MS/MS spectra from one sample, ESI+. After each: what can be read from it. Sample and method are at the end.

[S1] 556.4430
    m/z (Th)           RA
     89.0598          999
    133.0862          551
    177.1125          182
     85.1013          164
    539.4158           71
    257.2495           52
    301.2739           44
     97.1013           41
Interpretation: [M+NH4]+ of C28H58O9; a weak lead is Octaethylene glycol monododecyl ether, CCCCCCCCCCCCOCCOCCOCCOCCOCCOCCOCCOCCO or something close to it. Likely class: Organooxygen compounds. Estimated probability 0.57. Elutes at 5.4 min.
Structure candidates for C28H58O9 [M+NH4]+, most likely first: Octaethylene glycol monododecyl ether, CCCCCCCCCCCCOCCOCCOCCOCCOCCOCCOCCOCCO, p=57%; something else, p=43%
Peaks: 539.4158 C28H59O9+ (loss of NH3); 301.2739 C18H37O3+; 177.1125 C8H17O4+; 133.0862 C6H13O3+; 97.1013 C7H13+; 89.0598 C4H9O2+; 85.1013 C6H13+

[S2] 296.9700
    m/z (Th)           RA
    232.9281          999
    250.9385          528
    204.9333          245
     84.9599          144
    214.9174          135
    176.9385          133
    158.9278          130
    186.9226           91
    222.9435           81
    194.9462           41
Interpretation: Reads as inorganic or metal-containing ion. Estimated probability 0.80. Elutes at 7.8 min.

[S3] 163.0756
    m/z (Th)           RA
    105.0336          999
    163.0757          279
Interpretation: Ion C10H11O2+, likely [M+H]+ of C10H10O2; structure open. Estimated probability 0.86. Elutes at 5.3 min.
Structure candidates for C10H10O2 [M+H]+, most likely first: Allyl benzoate, C=CCOC(=O)c1ccccc1, p=35%; Benzoylacetone, CC(=O)CC(=O)c1ccccc1, p=9%; something else, p=56%
Peaks: 163.0757 precursor; 105.0336 C7H5O+ (loss of C3H6O)

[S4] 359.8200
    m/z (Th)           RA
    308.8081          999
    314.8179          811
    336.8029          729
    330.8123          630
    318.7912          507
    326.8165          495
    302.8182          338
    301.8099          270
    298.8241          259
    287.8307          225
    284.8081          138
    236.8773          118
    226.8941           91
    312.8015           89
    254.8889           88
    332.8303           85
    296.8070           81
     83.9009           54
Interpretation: Reads as inorganic or metal-containing ion. Estimated probability 0.80. Elutes at 7.8 min.

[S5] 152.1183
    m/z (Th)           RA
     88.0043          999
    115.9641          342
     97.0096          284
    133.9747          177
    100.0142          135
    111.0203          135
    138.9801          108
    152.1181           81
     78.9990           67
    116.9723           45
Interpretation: Best ion formula, uncertain: C8H14N3+. This spectrum alone may not be enough to confirm it. Some main peaks are unassigned, so the spectrum may be mixed. Elutes at 7.7 min.

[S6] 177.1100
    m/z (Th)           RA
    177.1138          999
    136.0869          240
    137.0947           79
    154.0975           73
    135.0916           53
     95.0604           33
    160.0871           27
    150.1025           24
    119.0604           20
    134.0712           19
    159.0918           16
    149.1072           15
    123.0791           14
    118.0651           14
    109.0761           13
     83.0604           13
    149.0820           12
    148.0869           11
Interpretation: By mass alone: 109.0761 C6H9N2+, 95.0604 C5H7N2+, 83.0604 C4H7N2+. Formula: undetermined. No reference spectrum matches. Elutes at 7.7 min.

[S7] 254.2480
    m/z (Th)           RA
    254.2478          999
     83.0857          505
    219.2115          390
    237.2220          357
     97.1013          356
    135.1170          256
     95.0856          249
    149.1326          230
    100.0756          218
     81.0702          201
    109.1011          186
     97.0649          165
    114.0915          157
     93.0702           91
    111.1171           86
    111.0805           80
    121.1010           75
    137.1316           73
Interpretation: Ion C16H32NO+, likely [M+H]+ of C16H31NO; structure open. Likely class: Fatty Acyls. Estimated probability 0.72. Elutes at 5.4 min.
Peaks: 254.2478 precursor; 237.2220 C16H29O+ (loss of NH3); 219.2115 C16H27+ (loss of H2O + NH3); 137.1316 C10H17+; 135.1170 C10H15+; 121.1010 C9H13+; 114.0915 C6H12NO+; 111.1171 C8H15+; 111.0805 C7H11O+; 109.1011 C8H13+; 100.0756 C5H10NO+; 97.1013 C7H13+; 97.0649 C6H9O+; 95.0856 C7H11+; 93.0702 C7H9+; 83.0857 C6H11+; 81.0702 C6H9+

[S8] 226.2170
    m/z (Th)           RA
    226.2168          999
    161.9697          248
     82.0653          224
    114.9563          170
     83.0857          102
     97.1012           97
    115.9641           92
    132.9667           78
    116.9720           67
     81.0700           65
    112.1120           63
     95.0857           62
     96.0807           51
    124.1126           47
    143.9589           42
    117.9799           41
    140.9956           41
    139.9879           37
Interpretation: Best ion formula, uncertain: C14H28NO+. This spectrum alone may not be enough to confirm it. Estimated probability 0.77. Elutes at 5.6 min.
Structure candidates for C14H27NO [M+H]+, most likely first: 1-(azepan-2-yl)octan-1-one, CCCCCCCC(=O)C1CCCCCN1, p=15%; Koreenceine C, CCCCCCCC(O)CC1=NCCCC1, p=15%; 2-(6-methylpiperidin-2-yl)cyclooctan-1-ol, CC1CCCC(C2CCCCCCC2O)N1, p=3%; something else, p=67%
Peaks: 226.2168 precursor; 124.1126 C8H14N+; 112.1120 C7H14N+; 97.1012 C7H13+; 96.0807 C6H10N+; 95.0857 C7H11+; 83.0857 C6H11+; 82.0653 C5H8N+; 81.0700 C6H9+

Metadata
Organisms in the study include: Pseudomonas, Bacillus
Mass spectrometer: Q Exactive
Study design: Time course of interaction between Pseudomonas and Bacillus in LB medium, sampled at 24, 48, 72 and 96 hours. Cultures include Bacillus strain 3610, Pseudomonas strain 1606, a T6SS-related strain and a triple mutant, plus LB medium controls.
Time: 48 hours
Dataset: Pseud Bac timecourse
Repository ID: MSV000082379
